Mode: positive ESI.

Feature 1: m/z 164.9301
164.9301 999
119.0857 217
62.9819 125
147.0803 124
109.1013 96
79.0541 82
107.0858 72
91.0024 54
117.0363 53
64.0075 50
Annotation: No annotation. RT = 5.6 min

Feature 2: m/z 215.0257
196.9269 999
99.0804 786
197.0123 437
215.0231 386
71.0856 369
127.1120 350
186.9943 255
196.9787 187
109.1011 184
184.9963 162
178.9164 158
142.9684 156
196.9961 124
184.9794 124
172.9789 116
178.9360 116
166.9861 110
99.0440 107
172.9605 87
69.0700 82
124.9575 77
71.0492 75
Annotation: Losses from the precursor: C2H4 to 186.9943, C3H6 to 172.9789. RT = 6.0 min

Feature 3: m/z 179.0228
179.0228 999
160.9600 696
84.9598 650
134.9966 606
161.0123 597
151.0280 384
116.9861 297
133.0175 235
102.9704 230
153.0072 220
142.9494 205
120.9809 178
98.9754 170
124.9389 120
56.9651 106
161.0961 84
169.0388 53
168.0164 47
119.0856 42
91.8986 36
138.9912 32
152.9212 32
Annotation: Reads as calcium adduct ion (CaC4H11O5+). Estimated probability 0.92. RT = 6.0 min

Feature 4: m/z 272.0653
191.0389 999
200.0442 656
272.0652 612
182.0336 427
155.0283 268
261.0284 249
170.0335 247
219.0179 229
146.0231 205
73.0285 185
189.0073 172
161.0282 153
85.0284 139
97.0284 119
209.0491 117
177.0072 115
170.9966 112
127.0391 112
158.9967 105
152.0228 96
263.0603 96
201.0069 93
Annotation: Small ions: 127.0391 C6H7O3+, 97.0284 C5H5O2+, 85.0284 C4H5O2+, 73.0285 C3H5O2+. RT = 5.9 min

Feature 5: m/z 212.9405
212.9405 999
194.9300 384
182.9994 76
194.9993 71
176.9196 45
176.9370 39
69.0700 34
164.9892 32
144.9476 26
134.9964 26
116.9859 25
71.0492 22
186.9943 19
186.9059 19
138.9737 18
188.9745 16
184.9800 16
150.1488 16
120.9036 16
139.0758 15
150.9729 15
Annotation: Candidate ion formulas, none certain: C5H2BrN4O+ (17% of fragment height). Losses from the precursor: H2O to 194.9300, 2 H2O to 176.9196. RT = 6.0 min

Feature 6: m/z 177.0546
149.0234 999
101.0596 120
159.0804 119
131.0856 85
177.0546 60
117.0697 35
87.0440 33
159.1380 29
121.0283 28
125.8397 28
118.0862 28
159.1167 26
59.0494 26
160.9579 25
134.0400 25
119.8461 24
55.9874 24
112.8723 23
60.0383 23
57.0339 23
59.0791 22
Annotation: Tentatively Monoethyl phthalate, CCOC(=O)c1ccccc1C(=O)O or a related isomer (C10H10O4, [M+H-H2O]+). Estimated probability 0.58. RT = 3.2 min.
Annotated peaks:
- 177.0546 C10H9O3+ (precursor)
- 149.0234 C8H5O3+ (C2H4 lost)
Structure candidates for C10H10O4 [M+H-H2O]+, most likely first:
- Monoethyl phthalate, CCOC(=O)c1ccccc1C(=O)O: 0.26
- something else: 0.74

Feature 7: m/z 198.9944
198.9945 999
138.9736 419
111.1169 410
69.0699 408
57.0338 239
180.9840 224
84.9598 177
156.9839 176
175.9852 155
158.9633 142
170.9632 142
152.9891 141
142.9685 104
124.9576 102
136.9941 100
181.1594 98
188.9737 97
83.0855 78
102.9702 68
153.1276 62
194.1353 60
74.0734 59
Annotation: Reads as calcium adduct ion (CaC3H11O5S+). Estimated probability 0.62. RT = 6.0 min

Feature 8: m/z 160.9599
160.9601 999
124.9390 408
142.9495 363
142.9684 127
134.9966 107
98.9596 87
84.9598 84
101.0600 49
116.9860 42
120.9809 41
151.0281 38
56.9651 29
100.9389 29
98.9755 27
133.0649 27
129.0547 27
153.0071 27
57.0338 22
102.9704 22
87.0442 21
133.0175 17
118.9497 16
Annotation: Losses from the precursor: H2O to 142.9495, 2 H2O to 124.9390. RT = 5.9 min

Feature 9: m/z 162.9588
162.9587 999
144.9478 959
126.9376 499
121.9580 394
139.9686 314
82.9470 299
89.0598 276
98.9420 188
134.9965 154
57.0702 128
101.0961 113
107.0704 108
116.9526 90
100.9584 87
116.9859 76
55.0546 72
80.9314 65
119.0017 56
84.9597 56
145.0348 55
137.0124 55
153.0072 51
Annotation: Losses from the precursor: H2O to 144.9478, 2 H2O to 126.9376, CH2O2 + H2O to 98.9420. RT = 6.0 min

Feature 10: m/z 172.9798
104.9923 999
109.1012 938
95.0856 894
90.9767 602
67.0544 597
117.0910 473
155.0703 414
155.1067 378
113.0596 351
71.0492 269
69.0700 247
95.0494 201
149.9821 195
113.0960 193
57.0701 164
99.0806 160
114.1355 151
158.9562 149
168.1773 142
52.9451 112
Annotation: No annotation. RT = 3.9 min

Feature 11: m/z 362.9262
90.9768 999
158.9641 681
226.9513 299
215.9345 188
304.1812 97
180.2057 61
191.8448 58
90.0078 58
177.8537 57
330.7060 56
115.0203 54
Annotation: Reads as inorganic or metal-containing ion. Estimated probability 0.80. RT = 5.7 min

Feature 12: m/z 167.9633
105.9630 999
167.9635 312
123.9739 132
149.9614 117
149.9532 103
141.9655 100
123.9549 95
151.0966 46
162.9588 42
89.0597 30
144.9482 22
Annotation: Reads as inorganic or metal-containing ion. Estimated probability 0.80. RT = 6.0 min

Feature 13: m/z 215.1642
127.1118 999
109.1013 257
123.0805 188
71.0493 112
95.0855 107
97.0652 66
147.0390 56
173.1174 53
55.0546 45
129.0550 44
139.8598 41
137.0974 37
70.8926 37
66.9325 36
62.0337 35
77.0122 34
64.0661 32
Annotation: Likely formula C12H22O3 ([M+H]+, ion C12H23O3+). Estimated probability 0.89. RT = 2.9 min.
Annotated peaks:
- 173.1174 C9H17O3+ (C3H6 lost)
- 129.0550 C6H9O3+ (C6H14 lost)
- 127.1118 C8H15O+ (C4H8O2 lost)
- 109.1013 C8H13+
- 97.0652 C6H9O+
- 95.0855 C7H11+
- 71.0493 C4H7O+
- 55.0546 C4H7+

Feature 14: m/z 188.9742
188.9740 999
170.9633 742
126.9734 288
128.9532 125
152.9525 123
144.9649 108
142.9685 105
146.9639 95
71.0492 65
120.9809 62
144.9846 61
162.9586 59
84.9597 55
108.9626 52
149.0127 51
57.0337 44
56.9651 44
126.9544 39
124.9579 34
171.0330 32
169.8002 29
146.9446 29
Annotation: Reads as inorganic or metal-containing ion. Estimated probability 0.80. RT = 6.0 min

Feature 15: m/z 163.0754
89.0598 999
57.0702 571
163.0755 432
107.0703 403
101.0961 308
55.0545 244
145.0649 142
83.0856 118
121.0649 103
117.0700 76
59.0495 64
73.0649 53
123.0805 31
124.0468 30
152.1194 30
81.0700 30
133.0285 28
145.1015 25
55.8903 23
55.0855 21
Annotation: Ion formula C10H11O2+; adduct and structure open. RT = 3.8 min

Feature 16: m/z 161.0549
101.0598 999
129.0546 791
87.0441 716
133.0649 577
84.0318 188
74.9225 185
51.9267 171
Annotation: Small ions: 87.0441 C4H7O2+. RT = 4.9 min

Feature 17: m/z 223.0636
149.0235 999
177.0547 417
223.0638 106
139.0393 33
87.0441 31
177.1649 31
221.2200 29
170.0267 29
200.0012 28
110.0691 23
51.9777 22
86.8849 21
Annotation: Reads as calcium adduct ion (CaC10H15O3+). Estimated probability 0.57. RT = 3.8 min

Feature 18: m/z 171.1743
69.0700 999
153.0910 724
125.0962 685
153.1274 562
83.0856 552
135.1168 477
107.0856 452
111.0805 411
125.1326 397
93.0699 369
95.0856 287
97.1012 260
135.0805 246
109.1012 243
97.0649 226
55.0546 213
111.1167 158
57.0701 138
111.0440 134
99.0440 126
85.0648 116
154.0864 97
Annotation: Likely formula C11H22O ([M+H]+, ion C11H23O+). RT = 3.2 min

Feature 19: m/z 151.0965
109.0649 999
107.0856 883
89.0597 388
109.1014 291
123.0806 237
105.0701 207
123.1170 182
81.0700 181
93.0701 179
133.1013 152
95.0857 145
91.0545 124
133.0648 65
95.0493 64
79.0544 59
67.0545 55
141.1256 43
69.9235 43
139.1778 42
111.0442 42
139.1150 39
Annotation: Likely formula C6H14O4 ([M+H]+, ion C6H15O4+). Some main peaks are unassigned, so the spectrum may be mixed. RT = 3.8 min

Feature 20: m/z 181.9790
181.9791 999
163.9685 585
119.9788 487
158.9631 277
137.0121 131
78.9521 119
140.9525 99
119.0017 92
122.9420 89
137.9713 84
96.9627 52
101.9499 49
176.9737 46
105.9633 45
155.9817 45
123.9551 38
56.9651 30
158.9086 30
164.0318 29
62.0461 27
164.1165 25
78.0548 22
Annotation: Reads as inorganic or metal-containing ion. Estimated probability 0.80. RT = 6.0 min

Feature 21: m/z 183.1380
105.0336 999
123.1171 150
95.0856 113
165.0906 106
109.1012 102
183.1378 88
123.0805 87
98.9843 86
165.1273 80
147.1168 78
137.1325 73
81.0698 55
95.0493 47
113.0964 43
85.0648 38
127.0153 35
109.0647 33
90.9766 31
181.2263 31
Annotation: Likely formula C11H18O2 ([M+H]+, ion C11H19O2+). Some main peaks are unassigned, so the spectrum may be mixed. RT = 3.8 min

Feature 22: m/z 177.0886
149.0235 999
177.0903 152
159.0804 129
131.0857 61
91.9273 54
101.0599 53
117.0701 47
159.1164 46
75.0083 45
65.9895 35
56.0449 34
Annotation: Ion formula C9H14NaO2+; adduct and structure open. Another ion of the same compound would help confirm this. Some main peaks are unassigned, so the spectrum may be mixed. RT = 4.5 min

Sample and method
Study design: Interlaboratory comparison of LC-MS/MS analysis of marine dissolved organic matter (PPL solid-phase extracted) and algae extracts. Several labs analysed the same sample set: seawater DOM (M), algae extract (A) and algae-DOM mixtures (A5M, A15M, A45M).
Sample metadata: method: laboratory 24; run type: pooled QC
Dataset: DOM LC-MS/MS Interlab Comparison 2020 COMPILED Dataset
